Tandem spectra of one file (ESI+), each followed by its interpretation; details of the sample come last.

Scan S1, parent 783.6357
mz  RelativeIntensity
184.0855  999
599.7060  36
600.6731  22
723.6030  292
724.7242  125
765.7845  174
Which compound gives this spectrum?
Probably SM 40:3;O2, C45H87N2O6P, as [M+H]+. A better scan would help confirm this. Retention 20.8 min.
Peaks: m/z 723.6030 C44H84O5P+ (CH4N2O lost)

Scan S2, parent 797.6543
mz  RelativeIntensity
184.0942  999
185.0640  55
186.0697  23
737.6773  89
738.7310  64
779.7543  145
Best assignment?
Best ion formula, uncertain: C46H90N2O6P+. A better scan would help confirm this. Retention 21.6 min.

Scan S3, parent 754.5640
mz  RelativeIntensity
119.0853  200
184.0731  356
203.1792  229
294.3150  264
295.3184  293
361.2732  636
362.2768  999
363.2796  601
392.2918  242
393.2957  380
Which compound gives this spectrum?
Fragments with one fitting formula: 119.0853 C9H11+. No formula scored well. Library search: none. Retention 21.9 min.

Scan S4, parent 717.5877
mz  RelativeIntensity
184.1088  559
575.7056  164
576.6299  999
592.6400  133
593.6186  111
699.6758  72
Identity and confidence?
Tentatively the lipid SM 35:1;O2 (C40H81N2O6P, [M+H]+). Retention 19.5 min.
Peaks: m/z 184.1088 C6H19NO3P+

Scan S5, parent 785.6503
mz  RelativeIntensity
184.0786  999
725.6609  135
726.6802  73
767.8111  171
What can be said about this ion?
Best ion formula, uncertain: C45H90N2O6P+. A better scan would help confirm this. Some main peaks are unassigned, so the spectrum may be mixed. Retention 22.0 min.

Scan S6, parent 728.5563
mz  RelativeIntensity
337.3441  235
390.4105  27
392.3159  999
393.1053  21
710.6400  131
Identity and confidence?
Best ion formula, uncertain: C41H79NO7P+. A better scan would help confirm this. Retention 22.1 min.
Peaks: m/z 392.3159 C24H42NO3+ | m/z 337.3441 C23H45O+

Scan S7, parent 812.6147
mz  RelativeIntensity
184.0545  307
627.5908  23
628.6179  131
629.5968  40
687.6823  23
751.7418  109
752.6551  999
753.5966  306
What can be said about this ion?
Best ion formula, uncertain: C46H87NO8P+. Some main peaks are unassigned, so the spectrum may be mixed. Retention 22.0 min.

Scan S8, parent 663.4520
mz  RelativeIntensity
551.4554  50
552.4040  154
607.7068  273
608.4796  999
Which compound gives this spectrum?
The ion is C42H64O4P+. A better scan would help confirm this. Retention 21.3 min.

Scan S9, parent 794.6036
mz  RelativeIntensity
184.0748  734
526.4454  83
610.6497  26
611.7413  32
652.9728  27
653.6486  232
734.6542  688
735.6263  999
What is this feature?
Best ion formula, uncertain: C46H85NO7P+. Some main peaks are unassigned, so the spectrum may be mixed. Retention 21.7 min.

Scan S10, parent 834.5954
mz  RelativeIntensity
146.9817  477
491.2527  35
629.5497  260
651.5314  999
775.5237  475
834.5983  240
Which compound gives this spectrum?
Best ion formula, uncertain: C46H86NNaO8P+. Class: Glycerophospholipids. Retention 21.4 min.
Peaks: m/z 834.5983 C46H86NNaO8P+ precursor | m/z 775.5237 C43H77NaO8P+ (C3H9N lost) | m/z 629.5497 C41H73O4+ | m/z 146.9817 C2H5NaO4P+

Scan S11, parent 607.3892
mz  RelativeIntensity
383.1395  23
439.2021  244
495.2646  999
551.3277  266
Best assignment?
C38H56O4P+; most likely C38H55O4P as [M+H]+. No structure assigned. Class: Organic phosphoric acids and derivatives. Retention 21.2 min.
Possible structures for C38H55O4P [M+H]+ (probability): CC(C)(C)c1ccc(OP(=O)(Oc2ccc(C(C)(C)C)cc2C(C)(C)C)Oc2ccc(C(C)(C)C)cc2C(C)(C)C)cc1 (in silico), p=16% | (2-tert-butylphenyl) bis(2,4-ditert-butylphenyl) phosphate, CC(C)(C)c1ccc(OP(=O)(Oc2ccccc2C(C)(C)C)Oc2ccc(C(C)(C)C)cc2C(C)(C)C)c(C(C)(C)C)c1, p=4% | not listed, p=80%
Peaks: m/z 551.3277 C34H48O4P+ (C4H8 lost) | m/z 495.2646 C30H40O4P+ | m/z 439.2021 C26H32O4P+

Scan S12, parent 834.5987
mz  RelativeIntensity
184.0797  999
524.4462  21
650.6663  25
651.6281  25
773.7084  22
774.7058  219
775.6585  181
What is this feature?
Best ion formula, uncertain: C48H85NO8P+. Retention 20.2 min.

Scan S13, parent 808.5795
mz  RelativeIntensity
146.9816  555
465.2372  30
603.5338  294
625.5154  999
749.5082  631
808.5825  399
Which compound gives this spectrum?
Best ion formula, uncertain: C44H84NNaO8P+. Class: Glycerophospholipids. Retention 20.9 min.
Peaks: m/z 808.5825 C44H84NNaO8P+ precursor | m/z 749.5082 C41H75NaO8P+ (C3H9N lost) | m/z 603.5338 C39H71O4+ | m/z 146.9816 C2H5NaO4P+

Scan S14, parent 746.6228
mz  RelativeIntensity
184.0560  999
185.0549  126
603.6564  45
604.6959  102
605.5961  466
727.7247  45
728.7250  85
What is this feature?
Best ion formula, uncertain: C42H86N2O6P+. The selected precursor is its M+1 isotope peak. Retention 21.3 min.

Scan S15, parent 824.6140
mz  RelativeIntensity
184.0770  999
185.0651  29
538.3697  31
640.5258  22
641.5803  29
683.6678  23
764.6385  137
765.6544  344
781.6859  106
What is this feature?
Best ion formula, uncertain: C47H87NO8P+. A better scan would help confirm this. Retention 21.6 min.

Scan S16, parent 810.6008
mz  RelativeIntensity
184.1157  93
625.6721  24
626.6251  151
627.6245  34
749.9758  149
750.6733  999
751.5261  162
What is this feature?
Best ion formula, uncertain: C46H85NO8P+. A better scan would help confirm this. Some main peaks are unassigned, so the spectrum may be mixed. Retention 21.1 min.

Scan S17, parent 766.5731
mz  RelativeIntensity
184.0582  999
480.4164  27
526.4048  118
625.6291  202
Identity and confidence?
Best ion formula, uncertain: C44H81NO7P+. A better scan would help confirm this. Retention 19.7 min.

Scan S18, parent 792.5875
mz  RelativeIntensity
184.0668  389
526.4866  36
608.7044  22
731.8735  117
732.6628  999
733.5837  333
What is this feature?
Best ion formula, uncertain: C46H83NO7P+. Some main peaks are unassigned, so the spectrum may be mixed. Retention 20.0 min.

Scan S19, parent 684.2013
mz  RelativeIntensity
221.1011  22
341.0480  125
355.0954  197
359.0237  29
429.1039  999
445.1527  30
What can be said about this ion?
Reads as siloxane background ion. A better scan would help confirm this. Retention 21.7 min.

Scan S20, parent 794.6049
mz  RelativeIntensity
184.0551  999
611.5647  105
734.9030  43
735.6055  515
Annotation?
The ion is C46H85NO7P+. A better scan would help confirm this. Some main peaks are unassigned, so the spectrum may be mixed. Retention 20.1 min.

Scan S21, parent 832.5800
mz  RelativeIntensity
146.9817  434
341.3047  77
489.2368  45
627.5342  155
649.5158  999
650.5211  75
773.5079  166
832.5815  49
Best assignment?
Tentatively the lipid PC 38:4 (C46H84NO8P, [M+Na]+). Retention 20.7 min.
Peaks: m/z 832.5815 C46H84NNaO8P+ precursor | m/z 773.5079 C43H75NaO8P+ (C3H9N lost) | m/z 627.5342 C41H71O4+ | m/z 489.2368 C25H39NaO6P+ | m/z 341.3047 C21H41O3+ | m/z 146.9817 C2H5NaO4P+

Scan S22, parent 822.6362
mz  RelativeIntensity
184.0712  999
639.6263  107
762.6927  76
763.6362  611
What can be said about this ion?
Best ion formula, uncertain: C48H89NO7P+. Retention 21.8 min.

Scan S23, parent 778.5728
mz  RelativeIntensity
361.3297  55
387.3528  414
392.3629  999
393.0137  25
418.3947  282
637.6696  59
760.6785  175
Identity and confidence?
Best ion formula, uncertain: C45H81NO7P+. Class: Glycerophospholipids. A better scan would help confirm this. Retention 22.0 min.
Peaks: m/z 361.3297 C21H45O4+

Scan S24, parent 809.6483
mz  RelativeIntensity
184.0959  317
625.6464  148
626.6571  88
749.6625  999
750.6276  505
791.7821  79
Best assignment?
Best ion formula, uncertain: C47H90N2O6P+. A better scan would help confirm this. Retention 21.2 min.

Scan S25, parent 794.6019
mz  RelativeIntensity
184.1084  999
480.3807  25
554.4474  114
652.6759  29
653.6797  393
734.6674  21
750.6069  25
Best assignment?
Best ion formula, uncertain: C46H85NO7P+. A better scan would help confirm this. Retention 21.1 min.
Peaks: m/z 184.1084 C6H19NO3P+

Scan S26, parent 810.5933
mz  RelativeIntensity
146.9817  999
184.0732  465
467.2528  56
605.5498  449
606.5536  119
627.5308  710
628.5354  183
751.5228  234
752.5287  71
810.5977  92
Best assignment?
Best ion formula, uncertain: C44H86NNaO8P+. A better scan would help confirm this. Retention 22.1 min.
Peaks: m/z 810.5977 C44H86NNaO8P+ precursor | m/z 751.5228 C41H77NaO8P+ (C3H9N lost) | m/z 605.5498 C39H73O4+ | m/z 467.2528 C23H41NaO6P+ | m/z 146.9817 C2H5NaO4P+

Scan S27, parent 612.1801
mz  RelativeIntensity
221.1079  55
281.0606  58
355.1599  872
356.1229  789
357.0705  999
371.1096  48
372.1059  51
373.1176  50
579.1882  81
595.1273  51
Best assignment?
Reads as siloxane background ion. A better scan would help confirm this. Retention 20.5 min.

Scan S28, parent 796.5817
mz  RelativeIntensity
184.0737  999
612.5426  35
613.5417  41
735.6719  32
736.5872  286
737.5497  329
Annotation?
Best ion formula, uncertain: C45H83NO8P+. Class: Glycerophospholipids. Retention 19.7 min.
Peaks: m/z 737.5497 C43H78O7P+ (C2H5NO lost) | m/z 184.0737 C5H15NO4P+

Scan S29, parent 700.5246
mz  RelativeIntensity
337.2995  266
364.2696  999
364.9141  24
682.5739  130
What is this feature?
Best ion formula, uncertain: C39H75NO7P+. Retention 20.6 min.

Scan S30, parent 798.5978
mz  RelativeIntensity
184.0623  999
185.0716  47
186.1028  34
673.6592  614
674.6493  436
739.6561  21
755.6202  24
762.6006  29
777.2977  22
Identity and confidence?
Best ion formula, uncertain: C45H85NO8P+. A better scan would help confirm this. Some main peaks are unassigned, so the spectrum may be mixed. Retention 20.2 min.

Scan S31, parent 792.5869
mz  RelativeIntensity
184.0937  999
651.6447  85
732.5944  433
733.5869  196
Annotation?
Best ion formula, uncertain: C46H83NO7P+. Retention 19.5 min.

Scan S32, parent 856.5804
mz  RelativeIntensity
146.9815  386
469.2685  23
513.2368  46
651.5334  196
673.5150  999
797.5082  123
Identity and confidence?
Tentatively the lipid PC 40:6 (C48H84NO8P, [M+Na]+). Retention 20.3 min.
Peaks: m/z 797.5082 C45H75NaO8P+ (C3H9N lost) | m/z 513.2368 C27H39NaO6P+ | m/z 146.9815 C2H5NaO4P+

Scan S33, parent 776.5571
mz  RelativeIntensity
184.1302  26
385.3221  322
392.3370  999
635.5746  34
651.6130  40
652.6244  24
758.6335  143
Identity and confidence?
The ion is C45H79NO7P+. A better scan would help confirm this. Retention 21.5 min.

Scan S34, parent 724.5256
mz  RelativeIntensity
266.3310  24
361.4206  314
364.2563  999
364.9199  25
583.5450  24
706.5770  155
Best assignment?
Best ion formula, uncertain: C41H75NO7P+. Some main peaks are unassigned, so the spectrum may be mixed. Retention 20.2 min.

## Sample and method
Acquired on: LTQ Velos ETD
Run type: pooled QC
Method: LC-MS/MS lipidomics positive mode
Study: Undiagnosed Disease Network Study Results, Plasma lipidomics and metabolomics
